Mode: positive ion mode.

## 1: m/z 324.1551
dominant (> 25 %) | 60.056; 70.065 [C4H8N+]; 74.060 [C3H8NO+]; 84.081 [C5H10N+]; 86.060 [C4H8NO+]; 86.097 [C5H12N+]; 113.071 [C5H9N2O+]; 120.081 [C8H10N+]; 131.082 [C5H11N2O2+]; 159.077 [C6H11N2O3+]; 166.086 [C9H12NO2+]
intermediate (5–25 %) | 69.045 [C3H5N2+]; 72.081 [C4H10N+]; 84.045 [C4H6NO+]; 96.045 [C5H6NO+]; 110.071 [C5H8N3+]; 116.071 [C5H10NO2+]; 121.084; 127.086 [C6H11N2O+]; 129.102 [C6H13N2O+]; 130.086 [C6H12NO2+]; 136.076 [C8H10NO+]; 141.065 [C6H9N2O2+]; 178.073 [C9H10N2O2+•]; 195.080 [C14H11O+]; 206.067; 225.121; 278.186; 306.143 [C15H20N3O4+ (loss of H2O)]; 324.154 [C15H22N3O5+ precursor]
minor (≤ 5 %) | 58.066; 85.040; 115.086; 130.050; 167.091; 307.131
ID: Tentatively Gly-Thr-Phe, CC(O)C(NC(=O)CN)C(=O)NC(Cc1ccccc1)C(=O)O or a related isomer (C15H21N3O5, [M+H]+). Likely class: Carboxylic acids and derivatives. It comes off at 71 s.
Structure candidates for C15H21N3O5 [M+H]+, most likely first: Gly-Thr-Phe, CC(O)C(NC(=O)CN)C(=O)NC(Cc1ccccc1)C(=O)O, p=0.61; Thr-Gly-Phe, CC(O)C(N)C(=O)NCC(=O)NC(Cc1ccccc1)C(=O)O, p=0.05; something else, p=0.34

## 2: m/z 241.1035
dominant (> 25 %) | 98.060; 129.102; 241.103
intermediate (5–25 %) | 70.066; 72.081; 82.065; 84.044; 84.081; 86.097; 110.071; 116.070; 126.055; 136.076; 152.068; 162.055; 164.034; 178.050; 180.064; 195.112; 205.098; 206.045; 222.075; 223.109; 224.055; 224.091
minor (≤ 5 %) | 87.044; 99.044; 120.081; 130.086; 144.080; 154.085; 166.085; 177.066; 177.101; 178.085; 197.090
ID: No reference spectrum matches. No confident formula. Fragments with one fitting formula: 116.070 C5H10NO2+, 110.071 C5H8N3+, 87.044 C4H7O2+. It comes off at 60 s.

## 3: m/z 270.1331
dominant (> 25 %) | 140.071 [C7H10NO2+]; 224.128 [C12H18NO3+ (loss of CH2O2)]; 270.133 [C13H20NO5+ precursor]
intermediate (5–25 %) | 85.065 [C5H9O+]; 211.144
minor (≤ 5 %) | 57.070; 67.055 [C5H7+]; 70.065 [C4H8N+]; 72.081; 84.081 [C5H10N+]; 86.097 [C5H12N+]; 95.049 [C6H7O+]; 101.024; 102.092; 110.071; 116.071 [C5H10NO2+]; 120.081; 123.044; 125.047; 127.039; 137.060; 141.074; 151.039 [C8H7O3+]; 153.055; 165.055 [C9H9O3+]; 179.070 [C10H11O3+ (loss of C3H9NO2)]; 183.065 [C9H11O4+ (loss of C4H9NO)]; 183.149; 193.050 [C10H9O4+ (loss of C3H11NO)]; 207.064; 225.075 [C11H13O5+ (loss of C2H7N)]; 225.132; 235.060; 239.114; 253.070; 253.168
ID: Ion C13H20NO5+, likely [M+H]+ of C13H19NO5; structure open. This scan alone may not settle the call. It comes off at 57 s.

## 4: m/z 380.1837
dominant (> 25 %) | 72.081 [C4H10N+]; 120.081 [C8H10N+]; 219.150 [C13H19N2O+]
intermediate (5–25 %) | 70.066 [C4H8N+]; 74.060 [C3H8NO+]; 84.045 [C4H6NO+]; 84.081 [C5H10N+]; 86.097 [C5H12N+]; 110.072 [C5H8N3+]; 116.071 [C5H10NO2+]; 121.084; 129.102 [C6H13N2O+]; 130.087 [C6H12NO2+]; 144.081 [C10H10N+]; 190.050 [C10H8NO3+]; 220.152; 247.144 [C14H19N2O2+]
minor (≤ 5 %) | 73.085; 88.040; 111.044; 114.066; 129.066; 136.076; 143.081; 171.076; 188.104; 208.100; 209.092 [C10H13N2O3+]; 216.099; 233.113; 380.182 [C18H26N3O6+ precursor]
ID: Tentatively Val-Phe-Asp, CC(C)C(N)C(=O)NC(Cc1ccccc1)C(=O)NC(CC(=O)O)C(=O)O or a related isomer (C18H25N3O6, [M+H]+). Likely class: Polypeptides. It comes off at 75 s.
Structure candidates for C18H25N3O6 [M+H]+, most likely first: Val-Phe-Asp, CC(C)C(N)C(=O)NC(Cc1ccccc1)C(=O)NC(CC(=O)O)C(=O)O, p=0.60; something else, p=0.40

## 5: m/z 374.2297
dominant (> 25 %) | 86.097 [C5H12N+]; 199.181 [C11H23N2O+]
intermediate (5–25 %) | 70.065 [C4H8N+]; 72.081 [C4H10N+]; 84.081 [C5H10N+]; 148.061 [C5H10NO4+]; 227.176 [C12H23N2O2+]; 261.145 [C11H21N2O5+]
minor (≤ 5 %) | 69.070; 84.044; 87.100; 102.055; 116.071; 129.103; 138.055; 200.184; 228.178
ID: Tentatively Ile-Ile-Glu, CCC(C)C(N)C(=O)NC(C(=O)NC(CCC(=O)O)C(=O)O)C(C)CC or a related isomer (C17H31N3O6, [M+H]+). It comes off at 71 s.
Structure candidates for C17H31N3O6 [M+H]+, most likely first: Ile-Ile-Glu, CCC(C)C(N)C(=O)NC(C(=O)NC(CCC(=O)O)C(=O)O)C(C)CC, p=0.16; Leu-Leu-Glu, CC(C)CC(N)C(=O)NC(CC(C)C)C(=O)NC(CCC(=O)O)C(=O)O, p=0.10; Ile-Leu-Glu, CCC(C)C(N)C(=O)NC(CC(C)C)C(=O)NC(CCC(=O)O)C(=O)O, p=0.07; Leu-Ile-Glu, CCC(C)C(NC(=O)C(N)CC(C)C)C(=O)NC(CCC(=O)O)C(=O)O, p=0.05; something else, p=0.62

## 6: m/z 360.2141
dominant (> 25 %) | 86.097 [C5H12N+]; 199.180 [C11H23N2O+]
intermediate (5–25 %) | 70.065 [C4H8N+]; 84.081 [C5H10N+]; 87.100; 116.071 [C5H10NO2+]; 200.184; 227.176 [C12H23N2O2+]
minor (≤ 5 %) | 69.070; 72.081; 74.060; 129.102; 200.128 [C10H18NO3+]; 247.129 [C10H19N2O5+]; 307.165 [C16H23N2O4+ (loss of 2 H2O + NH3)]; 325.177
ID: Tentatively Leu-Leu-Asp, CC(C)CC(N)C(=O)NC(CC(C)C)C(=O)NC(CC(=O)O)C(=O)O or a related isomer (C16H29N3O6, [M+H]+). It comes off at 64 s.
Structure candidates for C16H29N3O6 [M+H]+, most likely first: Leu-Leu-Asp, CC(C)CC(N)C(=O)NC(CC(C)C)C(=O)NC(CC(=O)O)C(=O)O, p=0.30; Leu-Ile-Asp, CCC(C)C(NC(=O)C(N)CC(C)C)C(=O)NC(CC(=O)O)C(=O)O, p=0.07; Ile-Leu-Asp, CCC(C)C(N)C(=O)NC(CC(C)C)C(=O)NC(CC(=O)O)C(=O)O, p=0.05; Ile-Ile-Asp, CCC(C)C(N)C(=O)NC(C(=O)NC(CC(=O)O)C(=O)O)C(C)CC, p=0.05; something else, p=0.53

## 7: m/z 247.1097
dominant (> 25 %) | 56.050 [C3H6N+]; 70.065 [C4H8N+]; 86.097 [C5H12N+]; 104.053 [C4H10NS+]; 116.071 [C5H10NO2+]; 132.102 [C6H14NO2+]
intermediate (5–25 %) | 61.011 [C2H5S+]; 72.081 [C4H10N+]; 84.081 [C5H10N+]; 87.055 [C3H7N2O+]; 87.100; 115.050 [C4H7N2O2+]; 117.074; 121.065 [C8H9O+]; 143.118 [C7H15N2O+]; 189.123 [C8H17N2O3+ (loss of C2H2S)]; 199.108 [C9H15N2O3+ (loss of CH4S)]; 201.123 [C9H17N2O3+ (loss of CH2S)]; 247.110 [C10H19N2O3S+ precursor]
minor (≤ 5 %) | 70.029 [C3H4NO+]; 74.024; 88.039; 105.057; 107.049; 112.087; 120.081; 126.055; 133.106; 135.044; 144.081; 155.118; 156.102; 166.086; 171.065; 182.082; 231.068
ID: [M+H]+ of C10H18N2O3S; probably Methionylproline, CSCCC(N)C(=O)N1CCCC1C(=O)O or a near isomer. Likely class: Carboxylic acids and derivatives. It comes off at 47 s.
Structure candidates for C10H18N2O3S [M+H]+, most likely first: Methionylproline, CSCCC(N)C(=O)N1CCCC1C(=O)O, p=0.70; something else, p=0.30

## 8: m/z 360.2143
dominant (> 25 %) | 72.081 [C4H10N+]; 86.097 [C5H12N+]; 185.165 [C10H21N2O+]; 213.160 [C11H21N2O2+]
intermediate (5–25 %) | 70.065 [C4H8N+]; 84.081 [C5H10N+]; 87.100; 129.102 [C6H13N2O+]; 148.060 [C5H10NO4+]; 186.169; 214.163; 261.144 [C11H21N2O5+ (loss of C5H9NO)]
minor (≤ 5 %) | 73.084; 84.044; 102.055; 116.071 [C5H10NO2+]; 130.050 [C5H8NO3+]; 130.087; 133.061; 175.119; 199.181; 247.129; 279.065; 297.076; 325.068
ID: Tentatively Leu-Val-Glu, CC(C)CC(N)C(=O)NC(C(=O)NC(CCC(=O)O)C(=O)O)C(C)C or a related isomer (C16H29N3O6, [M+H]+). Likely class: Polypeptides. It comes off at 49 s.
Structure candidates for C16H29N3O6 [M+H]+, most likely first: Leu-Val-Glu, CC(C)CC(N)C(=O)NC(C(=O)NC(CCC(=O)O)C(=O)O)C(C)C, p=0.08; Val-Leu-Glu, CC(C)CC(NC(=O)C(N)C(C)C)C(=O)NC(CCC(=O)O)C(=O)O, p=0.06; something else, p=0.86

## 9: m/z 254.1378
dominant (> 25 %) | 70.065 [C4H8N+]; 72.081 [C4H10N+]; 84.081 [C5H10N+]; 105.070 [C8H9+]; 116.071 [C5H10NO2+]; 120.081 [C8H10N+]; 147.092; 164.070 [C9H10NO2+ (loss of C4H10O2)]; 166.086 [C9H12NO2+ (loss of C4H8O2)]; 191.082; 236.128 [C13H18NO3+ (loss of H2O)]
intermediate (5–25 %) | 57.070 [C4H9+]; 60.045 [C2H6NO+]; 69.070 [C5H9+]; 86.097 [C5H12N+]; 87.044 [C4H7O2+]; 89.060 [C4H9O2+]; 103.039 [C4H7O3+]; 107.049 [C7H7O+]; 110.060 [C6H8NO+]; 110.071; 121.065 [C8H9O+]; 129.102; 130.086 [C6H12NO2+]; 132.081 [C9H10N+]; 134.096 [C9H12N+]; 136.076 [C8H10NO+]; 148.076 [C9H10NO+]; 165.103; 178.086 [C10H12NO2+ (loss of C3H8O2)]; 183.113; 207.113; 208.097 [C11H14NO3+ (loss of C2H6O)]; 209.092; 237.130; 254.140 [C13H20NO4+ precursor]
ID: Tentative composition C13H20NO4+. Another ion of the same compound would help confirm this. It comes off at 66 s.

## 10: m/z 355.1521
dominant (> 25 %) | 84.081 [C5H10N+]; 152.071 [C8H10NO2+]; 170.081 [C8H12NO3+]
intermediate (5–25 %) | 70.065 [C4H8N+]; 72.081 [C4H10N+]; 84.045 [C4H6NO+]; 86.097 [C5H12N+]; 110.071; 114.066; 116.071 [C5H10NO2+]; 118.086 [C5H12NO2+]; 120.081 [C8H10N+]; 122.060 [C7H8NO+]; 130.086 [C6H12NO2+]; 136.076 [C8H10NO+]; 150.055 [C8H8NO2+]; 153.075; 156.077; 164.070 [C9H10NO2+]; 168.066 [C8H10NO3+]; 171.084; 182.081 [C9H12NO3+]; 207.113 [C11H15N2O2+]; 208.060 [C10H10NO4+]; 301.118 [C16H17N2O4+ (loss of 3 H2O)]; 302.100; 310.175; 319.129 [C16H19N2O5+ (loss of 2 H2O)]; 337.140 [C16H21N2O6+ (loss of H2O)]
minor (≤ 5 %) | 98.060 [C5H8NO+]; 110.060 [C6H8NO+]; 126.055 [C6H8NO2+]; 129.103; 138.055 [C7H8NO2+]; 165.055; 259.107 [C14H15N2O3+ (loss of C2H8O4)]
ID: Ion C16H23N2O7+, likely [M+H]+ of C16H22N2O7; structure open. It comes off at 56 s.

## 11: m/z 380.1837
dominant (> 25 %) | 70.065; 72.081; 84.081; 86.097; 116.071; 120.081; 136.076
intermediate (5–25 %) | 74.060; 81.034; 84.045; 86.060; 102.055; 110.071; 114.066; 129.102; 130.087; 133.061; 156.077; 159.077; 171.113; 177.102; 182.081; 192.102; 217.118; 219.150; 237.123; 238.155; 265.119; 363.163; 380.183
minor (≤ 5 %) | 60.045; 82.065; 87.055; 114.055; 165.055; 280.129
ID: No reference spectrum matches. Tentative formulas, best first: C15H30N3O6S+ 0.11. Fragments with one fitting formula: 171.113 C8H15N2O2+, 159.077 C6H11N2O3+, 136.076 C8H10NO+, 130.087 C6H12NO2+, 129.102 C6H13N2O+, 120.081 C8H10N+, 116.071 C5H10NO2+, 114.066 C4H8N3O+, 110.071 C5H8N3+, 102.055 C4H8NO2+, 86.097 C5H12N+, 86.060 C4H8NO+, 84.081 C5H10N+, 84.045 C4H6NO+, 81.034 C5H5O+, 74.060 C3H8NO+, 72.081 C4H10N+, 70.065 C4H8N+. It comes off at 52 s.

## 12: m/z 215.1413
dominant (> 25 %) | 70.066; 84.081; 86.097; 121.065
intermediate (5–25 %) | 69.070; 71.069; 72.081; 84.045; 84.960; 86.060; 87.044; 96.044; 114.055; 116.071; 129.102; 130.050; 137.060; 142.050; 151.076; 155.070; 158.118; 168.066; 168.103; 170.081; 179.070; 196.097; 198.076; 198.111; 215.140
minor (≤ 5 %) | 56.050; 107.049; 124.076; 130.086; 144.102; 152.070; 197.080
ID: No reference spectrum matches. No confident formula. Fragments with one fitting formula: 170.081 C8H12NO3+, 168.103 C9H14NO2+, 121.065 C8H9O+, 72.081 C4H10N+, 70.066 C4H8N+, 69.070 C5H9+. It comes off at 54 s.

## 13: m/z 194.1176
dominant (> 25 %) | 135.044 [C8H7O2+ (loss of C3H9N)]; 194.118 [C11H16NO2+ precursor]
intermediate (5–25 %) | 58.066 [C3H8N+]; 70.065 [C4H8N+]; 84.081 [C5H10N+]; 98.060 [C5H8NO+ (loss of C6H8O)]; 144.066; 149.060 [C9H9O2+ (loss of C2H7N)]; 177.054
minor (≤ 5 %) | 56.050 [C3H6N+]; 56.965; 69.070 [C5H9+]; 81.034; 86.097 [C5H12N+]; 89.060; 93.070; 95.085; 99.064; 104.053; 105.056; 105.070 [C8H9+ (loss of C3H7NO2)]; 106.049; 107.049 [C7H7O+ (loss of C4H9NO)]; 116.071; 136.048; 141.970; 145.028; 145.068; 148.076; 149.071; 150.056 [C8H8NO2+ (loss of C3H8)]; 151.062; 152.054; 153.054; 170.973; 176.071
ID: Ion C11H16NO2+, likely [M+H]+ of C11H15NO2; structure open. It comes off at 67 s.

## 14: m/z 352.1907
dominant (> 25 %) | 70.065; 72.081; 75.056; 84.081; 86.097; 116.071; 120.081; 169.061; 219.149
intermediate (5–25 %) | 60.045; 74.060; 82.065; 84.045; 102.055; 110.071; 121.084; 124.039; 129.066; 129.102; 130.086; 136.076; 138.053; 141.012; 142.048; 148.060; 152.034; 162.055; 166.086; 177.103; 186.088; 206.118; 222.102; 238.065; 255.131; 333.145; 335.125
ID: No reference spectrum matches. No confident formula. Fragments with one fitting formula: 136.076 C8H10NO+, 130.086 C6H12NO2+, 129.066 C5H9N2O2+, 120.081 C8H10N+, 116.071 C5H10NO2+, 102.055 C4H8NO2+, 86.097 C5H12N+, 84.081 C5H10N+, 84.045 C4H6NO+, 82.065 C5H8N+, 75.056 C2H7N2O+, 74.060 C3H8NO+, 72.081 C4H10N+, 70.065 C4H8N+, 60.045 C2H6NO+. It comes off at 62 s.

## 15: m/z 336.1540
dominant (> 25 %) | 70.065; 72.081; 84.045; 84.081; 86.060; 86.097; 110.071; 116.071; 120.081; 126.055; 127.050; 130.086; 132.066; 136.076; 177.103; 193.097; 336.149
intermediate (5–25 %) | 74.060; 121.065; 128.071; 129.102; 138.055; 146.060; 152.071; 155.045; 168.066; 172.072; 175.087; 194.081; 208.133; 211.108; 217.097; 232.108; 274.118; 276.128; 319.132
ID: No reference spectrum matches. Tentative formulas, best first: C16H22N3O5+ 0.11. Fragments with one fitting formula: 168.066 C8H10NO3+, 155.045 C6H7N2O3+, 152.071 C8H10NO2+, 138.055 C7H8NO2+, 136.076 C8H10NO+, 132.066 C5H10NO3+, 130.086 C6H12NO2+, 129.102 C6H13N2O+, 128.071 C6H10NO2+, 127.050 C5H7N2O2+, 126.055 C6H8NO2+, 121.065 C8H9O+, 120.081 C8H10N+, 116.071 C5H10NO2+, 86.097 C5H12N+, 86.060 C4H8NO+, 84.081 C5H10N+, 84.045 C4H6NO+, 74.060 C3H8NO+, 72.081 C4H10N+, 70.065 C4H8N+. It comes off at 51 s.

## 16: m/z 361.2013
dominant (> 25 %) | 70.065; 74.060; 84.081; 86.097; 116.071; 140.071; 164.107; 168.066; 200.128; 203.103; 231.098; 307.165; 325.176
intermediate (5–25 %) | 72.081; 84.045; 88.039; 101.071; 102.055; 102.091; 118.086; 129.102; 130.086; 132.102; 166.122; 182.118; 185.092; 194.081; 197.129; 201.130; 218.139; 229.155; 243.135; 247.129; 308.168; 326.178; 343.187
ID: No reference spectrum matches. No confident formula. Fragments with one fitting formula: 168.066 C8H10NO3+, 164.107 C10H14NO+, 140.071 C7H10NO2+, 130.086 C6H12NO2+, 129.102 C6H13N2O+, 118.086 C5H12NO2+, 116.071 C5H10NO2+, 102.091 C5H12NO+, 102.055 C4H8NO2+, 101.071 C4H9N2O+, 88.039 C3H6NO2+, 86.097 C5H12N+, 84.081 C5H10N+, 84.045 C4H6NO+, 74.060 C3H8NO+, 72.081 C4H10N+, 70.065 C4H8N+. It comes off at 74 s.

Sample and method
Organism or sample type: Mus musculus
Instrument: Q Exactive
Study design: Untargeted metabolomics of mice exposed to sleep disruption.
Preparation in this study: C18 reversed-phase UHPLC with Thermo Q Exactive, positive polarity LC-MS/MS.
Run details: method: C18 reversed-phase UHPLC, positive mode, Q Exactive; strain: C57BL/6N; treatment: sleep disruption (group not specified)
Dataset: ONR MouseStudy
Tags: Sleep disruption
Accession: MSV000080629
